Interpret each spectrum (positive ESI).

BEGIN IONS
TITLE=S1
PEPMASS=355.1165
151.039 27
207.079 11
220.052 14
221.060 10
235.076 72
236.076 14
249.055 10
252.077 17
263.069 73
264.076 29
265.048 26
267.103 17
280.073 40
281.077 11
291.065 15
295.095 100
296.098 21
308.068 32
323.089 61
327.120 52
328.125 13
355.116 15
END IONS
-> Likely formula C20H18O6 ([M+H]+, ion C20H19O6+). Eluted at 4.4 min.
Peak formulas, by exact mass: 355.116: C20H19O6+ (precursor); 327.120: C19H19O5+ loss of CO; 323.089: C19H15O5+ loss of CH4O; 295.095: C18H15O4+ loss of C2H4O2; 291.065: C18H11O4+ loss of C2H8O2; 267.103: C17H15O3+ loss of C3H4O3; 265.048: C16H9O4+ loss of C4H10O2; 263.069: C17H11O3+ loss of C3H8O3; 249.055: C16H9O3+ loss of C4H10O3; 235.076: C16H11O2+ loss of C4H8O4; 221.060: C15H9O2+ loss of C5H10O4; 207.079: C15H11O+ loss of C5H8O5; 151.039: C8H7O3+

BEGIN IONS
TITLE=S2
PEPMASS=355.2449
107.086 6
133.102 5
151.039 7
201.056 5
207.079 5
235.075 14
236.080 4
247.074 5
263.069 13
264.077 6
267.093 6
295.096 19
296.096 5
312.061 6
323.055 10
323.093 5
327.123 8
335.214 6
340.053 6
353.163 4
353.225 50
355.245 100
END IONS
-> Fragments with one fitting formula: 107.086 C8H11+. Formula: undetermined. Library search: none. Eluted at 4.4 min.

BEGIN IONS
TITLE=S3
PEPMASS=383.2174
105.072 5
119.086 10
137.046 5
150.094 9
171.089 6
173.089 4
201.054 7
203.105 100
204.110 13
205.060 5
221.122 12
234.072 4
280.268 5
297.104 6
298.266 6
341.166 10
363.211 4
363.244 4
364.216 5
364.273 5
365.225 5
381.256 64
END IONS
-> Tentative composition C22H32NaO4+. Eluted at 4.5 min.
Peak formulas, by exact mass: 119.086: C9H11+

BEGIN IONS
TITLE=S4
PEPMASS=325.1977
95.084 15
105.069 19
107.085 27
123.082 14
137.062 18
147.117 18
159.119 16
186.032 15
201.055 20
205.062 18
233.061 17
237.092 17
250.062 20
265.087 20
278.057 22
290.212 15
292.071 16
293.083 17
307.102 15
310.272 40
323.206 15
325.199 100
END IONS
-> Fragments with one fitting formula: 123.082 C8H11O+. Formula: undetermined. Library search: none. Eluted at 4.5 min.

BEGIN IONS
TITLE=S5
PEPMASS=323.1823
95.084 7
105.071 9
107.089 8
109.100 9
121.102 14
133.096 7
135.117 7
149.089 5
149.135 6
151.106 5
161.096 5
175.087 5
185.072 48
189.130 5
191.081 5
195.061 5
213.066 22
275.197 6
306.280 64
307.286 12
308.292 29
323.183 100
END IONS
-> Tentative composition C18H27O5+. This spectrum alone may not be enough to confirm it. Some main peaks are unassigned, so the spectrum may be mixed. Eluted at 4.6 min.

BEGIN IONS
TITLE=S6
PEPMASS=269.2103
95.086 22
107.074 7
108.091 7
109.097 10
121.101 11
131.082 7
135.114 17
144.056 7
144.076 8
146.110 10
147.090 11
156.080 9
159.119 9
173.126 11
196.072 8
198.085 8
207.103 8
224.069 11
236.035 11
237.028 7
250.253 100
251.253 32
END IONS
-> Fragments with one fitting formula: 95.086 C7H11+. Formula: undetermined. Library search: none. Eluted at 4.7 min.

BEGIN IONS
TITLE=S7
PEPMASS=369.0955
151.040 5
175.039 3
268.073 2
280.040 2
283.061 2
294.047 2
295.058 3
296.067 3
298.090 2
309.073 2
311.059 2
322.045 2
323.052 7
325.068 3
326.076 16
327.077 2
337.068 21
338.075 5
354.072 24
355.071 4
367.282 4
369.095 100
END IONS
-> Losses from the precursor: CH4O to 337.068, C2H6O to 323.052. Formula: undetermined. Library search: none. Eluted at 5.1 min.

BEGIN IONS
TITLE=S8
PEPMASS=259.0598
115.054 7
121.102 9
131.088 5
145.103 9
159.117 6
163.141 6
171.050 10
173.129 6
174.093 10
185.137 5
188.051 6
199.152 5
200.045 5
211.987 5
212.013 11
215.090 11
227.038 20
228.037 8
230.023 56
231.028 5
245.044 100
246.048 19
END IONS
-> Tentative composition C14H11O5+. Eluted at 5.4 min.
Peak formulas, by exact mass: 245.044: C13H9O5+ loss of CH2; 115.054: C9H7+ loss of C5H4O5

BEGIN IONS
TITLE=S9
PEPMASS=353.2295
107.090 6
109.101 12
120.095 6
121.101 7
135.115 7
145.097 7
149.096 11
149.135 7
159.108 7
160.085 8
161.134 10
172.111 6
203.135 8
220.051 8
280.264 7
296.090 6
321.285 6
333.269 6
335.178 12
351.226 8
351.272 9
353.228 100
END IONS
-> Tentative composition C20H33O5+. This spectrum alone may not be enough to confirm it. Eluted at 5.9 min.

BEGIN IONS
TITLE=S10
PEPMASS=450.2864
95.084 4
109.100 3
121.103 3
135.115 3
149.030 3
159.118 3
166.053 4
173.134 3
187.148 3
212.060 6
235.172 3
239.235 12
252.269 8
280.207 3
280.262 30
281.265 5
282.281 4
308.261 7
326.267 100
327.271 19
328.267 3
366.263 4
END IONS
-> Candidate ion formulas, none certain: C22H44NO6S+ (89% of fragment height). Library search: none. Eluted at 5.9 min.

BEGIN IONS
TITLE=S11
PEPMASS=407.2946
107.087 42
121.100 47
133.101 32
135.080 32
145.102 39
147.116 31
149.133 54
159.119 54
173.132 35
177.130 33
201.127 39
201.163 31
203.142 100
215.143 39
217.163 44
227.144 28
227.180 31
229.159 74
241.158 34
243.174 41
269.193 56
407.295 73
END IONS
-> Fragments with one fitting formula: 149.133 C11H17+, 107.087 C8H11+. Formula: undetermined. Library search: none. Eluted at 6.1 min.

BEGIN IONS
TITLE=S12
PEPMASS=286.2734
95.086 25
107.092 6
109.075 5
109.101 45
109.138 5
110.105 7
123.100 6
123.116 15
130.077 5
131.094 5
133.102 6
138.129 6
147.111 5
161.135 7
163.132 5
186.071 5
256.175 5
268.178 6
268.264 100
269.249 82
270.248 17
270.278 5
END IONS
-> [M+H]+ of C17H35NO2; a weak lead is Pentadecanoyl Ethanolamide, CCCCCCCCCCCCCCC(=O)NCCO or something close to it. Eluted at 6.4 min.
Structure candidates for C17H35NO2 [M+H]+, most likely first: 14% Pentadecanoyl Ethanolamide, CCCCCCCCCCCCCCC(=O)NCCO; 86% not listed
Peak formulas, by exact mass: 269.249: C17H33O2+ loss of NH3; 268.264: C17H34NO+ loss of H2O; 138.129: C9H16N+ loss of C8H20O2; 133.102: C10H13+ loss of C7H23NO2; 123.116: C9H15+ loss of C8H21NO2; 109.101: C8H13+ loss of C9H23NO2; 95.086: C7H11+ loss of C10H25NO2

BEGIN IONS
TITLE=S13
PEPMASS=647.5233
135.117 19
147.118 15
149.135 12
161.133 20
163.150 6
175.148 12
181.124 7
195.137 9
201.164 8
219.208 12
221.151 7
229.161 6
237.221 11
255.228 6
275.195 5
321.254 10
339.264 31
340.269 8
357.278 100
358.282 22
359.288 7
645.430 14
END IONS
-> Fragments with one fitting formula: 135.117 C10H15+. Formula: undetermined. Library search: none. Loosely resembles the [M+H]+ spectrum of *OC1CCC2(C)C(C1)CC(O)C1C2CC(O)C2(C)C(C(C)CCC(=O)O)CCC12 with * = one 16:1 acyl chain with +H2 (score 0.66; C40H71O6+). Eluted at 6.6 min.

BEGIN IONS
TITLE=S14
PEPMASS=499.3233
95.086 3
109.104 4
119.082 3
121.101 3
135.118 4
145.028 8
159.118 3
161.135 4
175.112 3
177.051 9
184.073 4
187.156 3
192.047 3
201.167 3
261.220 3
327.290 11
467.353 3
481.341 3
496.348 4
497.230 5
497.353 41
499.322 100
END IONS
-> Fragments with one fitting formula: 135.118 C10H15+, 95.086 C7H11+. Formula: undetermined. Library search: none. Eluted at 6.6 min.

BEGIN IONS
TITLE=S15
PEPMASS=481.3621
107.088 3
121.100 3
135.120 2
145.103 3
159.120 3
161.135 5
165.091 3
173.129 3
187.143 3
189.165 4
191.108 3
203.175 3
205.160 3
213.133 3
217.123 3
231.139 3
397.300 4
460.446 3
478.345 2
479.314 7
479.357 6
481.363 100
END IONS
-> Formula: undetermined. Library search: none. Eluted at 6.9 min.

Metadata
Source given for the study: animalia
Mass spectrometer: maXis
Preparation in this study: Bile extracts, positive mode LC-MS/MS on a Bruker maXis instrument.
Method: positive mode LC-MS/MS, maXis
Material: feces
Data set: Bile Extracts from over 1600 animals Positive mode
Tags: Bile Acids, Animals, Bile Salts
MassIVE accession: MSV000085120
